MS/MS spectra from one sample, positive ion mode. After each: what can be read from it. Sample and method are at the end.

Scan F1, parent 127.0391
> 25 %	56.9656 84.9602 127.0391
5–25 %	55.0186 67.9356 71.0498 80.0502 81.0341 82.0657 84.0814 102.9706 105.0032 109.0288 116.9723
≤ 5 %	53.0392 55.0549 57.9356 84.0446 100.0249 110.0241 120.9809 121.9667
Losses from the precursor: H2O to 109.0288, CH2O2 to 81.0341, C2H2O3 to 53.0392. Fragments with one fitting formula: 109.0288 C6H5O2+, 81.0341 C5H5O+, 71.0498 C4H7O+, 55.0549 C4H7+, 55.0186 C3H3O+, 53.0392 C4H5+. Formula: undetermined. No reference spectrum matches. It comes off at 1.1 min.

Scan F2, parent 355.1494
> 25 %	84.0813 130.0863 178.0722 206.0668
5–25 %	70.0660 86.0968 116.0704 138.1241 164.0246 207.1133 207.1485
Fragments with one fitting formula: 130.0863 C6H12NO2+, 116.0704 C5H10NO2+, 86.0968 C5H12N+, 84.0813 C5H10N+. Commonly read as 86.0968 (leucine or isoleucine immonium), 84.0813 (lysine or pipecolate immonium), though other structures fit. Formula: undetermined. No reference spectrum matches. It comes off at 1.0 min.

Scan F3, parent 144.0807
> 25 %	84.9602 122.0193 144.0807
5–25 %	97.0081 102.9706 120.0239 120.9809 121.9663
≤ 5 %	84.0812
Tentative composition C10H10N+. May be an in-source fragment. Much of the strong signal is not assigned to this ion. It comes off at 0.8 min.

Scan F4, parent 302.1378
> 25 %	202.0858 [C12H12NO2+ (loss of C5H8O2)] 302.1382 [precursor]
5–25 %	55.0550 [C4H7+] 70.0659 [C4H8N+] 72.0814 [C4H10N+] 83.0495 [C5H7O+] 84.0814 [C5H10N+] 86.0970 [C5H12N+] 101.0600 [C5H9O2+] 142.0861 [C7H12NO2+ (loss of C10H8O2)] 144.1024 [C7H14NO2+ (loss of C10H6O2)] 184.0426 285.1233
≤ 5 %	66.9908 102.0918 [C5H12NO+] 102.9127 130.0861 [C6H12NO2+ (loss of C11H8O2)] 178.9608 222.1295
Tentative composition C17H20NO4+. This spectrum alone may not be enough to confirm it. Confidence 0.57. It comes off at 0.9 min.

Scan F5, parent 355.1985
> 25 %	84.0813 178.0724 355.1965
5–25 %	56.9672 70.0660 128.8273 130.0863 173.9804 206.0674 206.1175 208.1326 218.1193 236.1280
Fragments with one fitting formula: 130.0863 C6H12NO2+, 84.0813 C5H10N+. Commonly read as 84.0813 (lysine or pipecolate immonium), though other structures fit. Formula: undetermined. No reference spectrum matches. It comes off at 1.0 min.

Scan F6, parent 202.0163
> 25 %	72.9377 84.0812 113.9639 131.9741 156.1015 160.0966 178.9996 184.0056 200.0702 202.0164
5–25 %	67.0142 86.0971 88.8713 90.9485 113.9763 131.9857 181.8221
Probably not a sample metabolite as such: iron adduct ion, FeC6H12NO3+. Confidence 0.92. It comes off at 1.1 min.

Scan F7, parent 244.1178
> 25 %	133.0318 152.1068 [C9H14NO+ (loss of C2H4O4)] 208.0967 [C11H14NO3+ (loss of 2 H2O)] 244.1175 [precursor]
5–25 %	55.0550 [C4H7+ (loss of C7H11NO5)] 61.0115 69.0705 [C5H9+ (loss of C6H9NO5)] 70.0657 [C4H8N+ (loss of C7H10O5)] 84.0814 [C5H10N+ (loss of C6H8O5)] 86.0968 [C5H12N+ (loss of C6H6O5)] 87.0268 101.0602 [C5H9O2+ (loss of C6H9NO3)] 124.1123 [C8H14N+ (loss of C3H4O5)] 126.0552 [C6H8NO2+ (loss of C5H10O3)] 180.1017 [C10H14NO2+ (loss of CH2O2 + H2O)] 226.1079 [C11H16NO4+ (loss of H2O)]
≤ 5 %	85.0289 [C4H5O2+ (loss of C7H13NO3)] 116.0700 [C5H10NO2+ (loss of C6H8O3)] 134.0354 184.1119 198.1126 [C10H16NO3+ (loss of CH2O2)]
Composition C11H18NO5+; not identified further. Another ion of the same compound would help confirm this. Confidence 0.91. It comes off at 0.9 min.

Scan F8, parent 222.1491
> 25 %	101.0601 [C5H9O2+ (loss of C8H11N)] 122.0967 [C8H12N+ (loss of C5H8O2)] 176.1069 [C11H14NO+ (loss of C2H6O)] 222.1485 [precursor]
5–25 %	55.0550 [C4H7+ (loss of C9H13NO2)] 83.0496 [C5H7O+ (loss of C8H13NO)] 84.0814 [C5H10N+ (loss of C8H10O2)] 134.0963 [C9H12N+ (loss of C4H8O2)] 158.0962 [C11H12N+ (loss of C2H8O2)] 176.0713 184.2136 203.1534 204.1017
≤ 5 %	51.9327 55.9721
Tentative composition C13H20NO2+. Confidence 0.61. It comes off at 1.0 min.

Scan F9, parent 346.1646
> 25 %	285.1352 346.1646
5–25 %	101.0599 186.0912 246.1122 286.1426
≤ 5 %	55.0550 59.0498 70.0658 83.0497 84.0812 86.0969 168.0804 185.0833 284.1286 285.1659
Fragments with one fitting formula: 101.0599 C5H9O2+, 84.0812 C5H10N+, 83.0497 C5H7O+, 70.0658 C4H8N+, 55.0550 C4H7+. Formula: undetermined. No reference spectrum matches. It comes off at 0.8 min.

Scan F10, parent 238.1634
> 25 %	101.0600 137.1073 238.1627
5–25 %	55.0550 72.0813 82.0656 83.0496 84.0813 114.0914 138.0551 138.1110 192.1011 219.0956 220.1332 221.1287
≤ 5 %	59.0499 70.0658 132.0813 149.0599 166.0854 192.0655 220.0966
Fragments with one fitting formula: 84.0813 C5H10N+, 82.0656 C5H8N+, 72.0813 C4H10N+, 55.0550 C4H7+. Formula: undetermined. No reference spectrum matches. It comes off at 0.8 min.

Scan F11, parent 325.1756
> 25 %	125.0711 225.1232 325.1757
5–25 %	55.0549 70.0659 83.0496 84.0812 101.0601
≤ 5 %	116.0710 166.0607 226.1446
Ranked ion formulas (unconfirmed): C16H25N2O5+ (score 0.75, explains 84%). If right, neutral C16H24N2O5, [M+H]+. Assuming C16H25N2O5+: peaks explained: 226.1446 C12H20NO3+, 225.1232 C11H17N2O3+, 125.0711 C6H9N2O+, 116.0710 C5H10NO2+, 101.0601 C5H9O2+, 84.0812 C5H10N+, 83.0496 C5H7O+, 70.0659 C4H8N+, 55.0549 C4H7+. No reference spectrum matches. It comes off at 1.0 min.

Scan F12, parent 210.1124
> 25 %	192.1017 [C11H14NO2+ (loss of H2O)] 210.1121 [precursor]
5–25 %	55.0550 [C4H7+ (loss of C7H9NO3)] 82.0656 [C5H8N+ (loss of C6H8O3)] 84.0814 [C5H10N+ (loss of C6H6O3)] 89.0424 100.0759 [C5H10NO+ (loss of C6H6O2)] 101.0601 [C5H9O2+ (loss of C6H7NO)] 110.0601 [C6H8NO+ (loss of C5H8O2)] 111.0920 140.1068 [C8H14NO+ (loss of C3H2O2)] 148.1116 [C10H14N+ (loss of CH2O3)] 152.0702 [C8H10NO2+ (loss of C3H6O)] 164.1063 168.1017 [C9H14NO2+ (loss of C2H2O)] 182.1179 [C10H16NO2+ (loss of CO)] 186.9645 193.1338
≤ 5 %	120.0806 [C8H10N+ (loss of C3H6O3)] 146.0964 [C10H12N+ (loss of CH2O2 + H2O)] 150.1278 182.0817 [C9H12NO3+ (loss of C2H4)]
C11H16NO3+; most likely C11H15NO3 as [M+H]+. No structure assigned. Confidence 0.70. It comes off at 0.9 min.

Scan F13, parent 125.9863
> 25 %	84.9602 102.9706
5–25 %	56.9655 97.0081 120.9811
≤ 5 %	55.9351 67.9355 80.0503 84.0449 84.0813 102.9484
Probably not a sample metabolite as such: calcium adduct ion, CaC3H4NO2+. Confidence 0.65. It comes off at 0.8 min.

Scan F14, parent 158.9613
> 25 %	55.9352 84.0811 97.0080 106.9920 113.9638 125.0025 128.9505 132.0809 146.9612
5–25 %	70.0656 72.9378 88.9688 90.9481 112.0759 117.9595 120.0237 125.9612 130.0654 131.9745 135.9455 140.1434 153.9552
Likely inorganic or metal-containing ion. Confidence 0.80. It comes off at 0.8 min.

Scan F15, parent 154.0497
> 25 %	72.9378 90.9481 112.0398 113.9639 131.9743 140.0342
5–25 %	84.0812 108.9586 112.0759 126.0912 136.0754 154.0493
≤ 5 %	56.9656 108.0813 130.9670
Tentative composition C7H8NO3+. Another ion of the same compound would help confirm this. Much of the strong signal is not assigned to this ion. It comes off at 0.9 min.

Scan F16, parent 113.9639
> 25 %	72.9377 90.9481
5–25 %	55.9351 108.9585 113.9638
Probably not a sample metabolite as such: iron adduct ion, FeC2H4NO+. Confidence 0.97. It comes off at 1.0 min.

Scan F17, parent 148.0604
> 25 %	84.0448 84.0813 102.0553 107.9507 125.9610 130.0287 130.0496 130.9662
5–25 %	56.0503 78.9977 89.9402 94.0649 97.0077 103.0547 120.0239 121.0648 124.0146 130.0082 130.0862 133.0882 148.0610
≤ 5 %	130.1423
Likely glutamic acid, NC(CCC(=O)O)C(=O)O (C5H9NO4, [M+H]+). It comes off at 0.8 min.

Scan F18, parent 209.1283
> 25 %	209.1285 [precursor]
5–25 %	84.0812 [C5H10N+ (loss of C6H7NO2)] 109.0764 [C6H9N2+ (loss of C5H8O2)] 147.0916 [C9H11N2+ (loss of C2H6O2)] 149.0602 [C9H9O2+ (loss of C2H8N2)] 149.1076 [C9H13N2+ (loss of C2H4O2)] 162.0550 163.0581 164.1071 [C10H14NO+ (loss of CH3NO)] 168.1013 [C9H14NO2+ (loss of C2H3N)] 186.9653 192.1012 203.9384
≤ 5 %	55.0549 [C4H7+ (loss of C7H10N2O2)] 83.0496 [C5H7O+ (loss of C6H10N2O)] 101.0598 [C5H9O2+ (loss of C6H8N2)] 110.0605 [C6H8NO+ (loss of C5H9NO)] 127.0387 140.0344 148.1120 [C10H14N+ (loss of CH3NO2)] 185.9280 191.1179 [C11H15N2O+ (loss of H2O)]
Composition C11H17N2O2+; not identified further. Confidence 0.93. It comes off at 1.0 min.

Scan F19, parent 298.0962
> 25 %	84.0813 [C5H10N+] 136.0617 [C5H6N5+ protonated adenine]
5–25 %	61.0114 [C2H5S+] 70.0657 [C4H8N+] 110.0718 [C5H8N3+ (loss of C6H8N2O3S)] 116.0704 [C5H10NO2+ (loss of C6H6N4OS)] 130.0857 [C6H12NO2+ (loss of C5H4N4OS)] 231.2621
≤ 5 %	92.0886 106.1458 120.0805 [C8H10N+ (loss of C3H6N4O3S)] 135.0647
Likely 5'-methylthioadenosine, CSCC1OC(n2cnc3c(N)ncnc32)C(O)C1O (C11H15N5O3S, [M+H]+). Confidence 0.84. It comes off at 0.9 min.
Structure candidates for C11H15N5O3S [M+H]+, most likely first: 5'-methylthioadenosine, CSCC1OC(n2cnc3c(N)ncnc32)C(O)C1O (0.84) | not listed (0.16)

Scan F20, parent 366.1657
> 25 %	114.0554 [C5H8NO2+] 142.0497 [C6H8NO3+] 366.1658 [precursor]
5–25 %	70.0657 [C4H8N+] 84.0446 [C4H6NO+] 84.0813 [C5H10N+] 130.0864 [C6H12NO2+] 170.0443 [C7H8NO4+ (loss of C10H16N2O2)] 188.0686 270.8724 301.1470 320.1613 [C16H22N3O4+ (loss of CH2O2)]
Tentative composition C17H24N3O6+. This scan alone may not settle the call. Confidence 0.67. It comes off at 1.0 min.
Structure candidates for C17H23N3O6 [M+H]+, most likely first: Ala-Phe-Glu, CC(N)C(=O)NC(Cc1ccccc1)C(=O)NC(CCC(=O)O)C(=O)O (0.06) | Phe-Ala-Glu, CC(NC(=O)C(N)Cc1ccccc1)C(=O)NC(CCC(=O)O)C(=O)O (0.05) | not listed (0.89)

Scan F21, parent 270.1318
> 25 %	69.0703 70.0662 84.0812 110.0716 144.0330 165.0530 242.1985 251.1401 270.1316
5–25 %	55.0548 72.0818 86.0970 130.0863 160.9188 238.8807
Fragments with one fitting formula: 130.0863 C6H12NO2+, 110.0716 C5H8N3+, 86.0970 C5H12N+, 84.0812 C5H10N+, 69.0703 C5H9+, 55.0548 C4H7+. Commonly read as 110.0716 (histidine immonium), 86.0970 (leucine or isoleucine immonium), 84.0812 (lysine or pipecolate immonium), though other structures fit. Formula: undetermined. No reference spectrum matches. It comes off at 0.9 min.

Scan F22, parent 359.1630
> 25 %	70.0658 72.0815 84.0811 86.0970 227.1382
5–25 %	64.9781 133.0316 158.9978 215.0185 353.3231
Fragments with one fitting formula: 86.0970 C5H12N+, 84.0811 C5H10N+, 72.0815 C4H10N+, 70.0658 C4H8N+. Commonly read as 86.0970 (leucine or isoleucine immonium), 84.0811 (lysine or pipecolate immonium), 70.0658 (proline immonium), though other structures fit. Formula: undetermined. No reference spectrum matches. It comes off at 0.8 min.

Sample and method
Species: Rattus norvegicus
MS platform: Q Exactive
Preparation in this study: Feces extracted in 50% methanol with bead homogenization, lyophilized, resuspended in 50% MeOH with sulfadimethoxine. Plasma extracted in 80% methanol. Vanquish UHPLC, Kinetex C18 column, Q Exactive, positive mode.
Strain: Sprague Dawley
Time: time point 1
Extract: methanol-water methanol-water (1:1)
Treatment: control diet
Method: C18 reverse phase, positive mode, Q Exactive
Latitude and longitude as deposited: 42.06 N, 87.67 W
Material: feces
Title: ONR Primary - Stool and Plasma
